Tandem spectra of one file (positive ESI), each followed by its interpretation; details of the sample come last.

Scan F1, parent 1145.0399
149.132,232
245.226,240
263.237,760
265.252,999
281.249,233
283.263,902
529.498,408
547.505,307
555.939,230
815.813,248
Fragments with one fitting formula: 149.132 C11H17+. Eluted at 758 s. CE 35.

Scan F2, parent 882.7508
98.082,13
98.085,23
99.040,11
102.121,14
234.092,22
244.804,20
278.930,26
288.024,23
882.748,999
Composition C54H101NNaO6+; not identified further. This ion alone may not settle the call. The spectrum may be mixed. Eluted at 748 s. CE 35.

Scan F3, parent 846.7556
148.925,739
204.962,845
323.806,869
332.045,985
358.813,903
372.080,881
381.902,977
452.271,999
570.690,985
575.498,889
Tentative composition C53H100NO6+. Eluted at 760 s. CE 35.

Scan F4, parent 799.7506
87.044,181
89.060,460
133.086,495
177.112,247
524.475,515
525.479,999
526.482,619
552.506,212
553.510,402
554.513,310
Fragments with one fitting formula: 89.060 C4H9O2+, 87.044 C4H7O2+. Commonly read as 89.060 (polyethylene glycol unit), though other structures fit. The spectrum may be mixed. Eluted at 746 s. CE 35.

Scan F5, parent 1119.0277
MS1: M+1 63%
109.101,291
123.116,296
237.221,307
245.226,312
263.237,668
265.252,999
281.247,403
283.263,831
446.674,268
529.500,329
Fragments with one fitting formula: 123.116 C9H15+, 109.101 C8H13+. Eluted at 758 s. CE 35.

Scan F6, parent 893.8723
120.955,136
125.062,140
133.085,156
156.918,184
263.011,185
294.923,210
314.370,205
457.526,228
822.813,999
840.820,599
Not annotated. Eluted at 742 s. CE 35.

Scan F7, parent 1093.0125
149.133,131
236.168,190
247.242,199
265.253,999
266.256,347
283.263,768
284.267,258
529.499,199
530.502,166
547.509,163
Fragments with one fitting formula: 149.133 C11H17+. Eluted at 750 s. CE 35.

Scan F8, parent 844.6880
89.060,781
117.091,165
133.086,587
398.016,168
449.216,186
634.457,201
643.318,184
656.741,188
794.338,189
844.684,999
Fragments with one fitting formula: 117.091 C6H13O2+, 89.060 C4H9O2+. Commonly read as 89.060 (polyethylene glycol unit), though other structures fit. Eluted at 745 s. CE 35.

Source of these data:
Sample origin: Homo sapiens
MS platform: Obitrap ID-X Tribrid
Study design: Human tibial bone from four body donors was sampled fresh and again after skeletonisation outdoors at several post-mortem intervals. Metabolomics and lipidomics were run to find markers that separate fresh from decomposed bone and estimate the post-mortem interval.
Material: tibial bone
Clinical group: deceased body donor
Method: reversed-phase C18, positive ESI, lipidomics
Decomposition stage: Skeletonised
Time: 834 days post-mortem
Study: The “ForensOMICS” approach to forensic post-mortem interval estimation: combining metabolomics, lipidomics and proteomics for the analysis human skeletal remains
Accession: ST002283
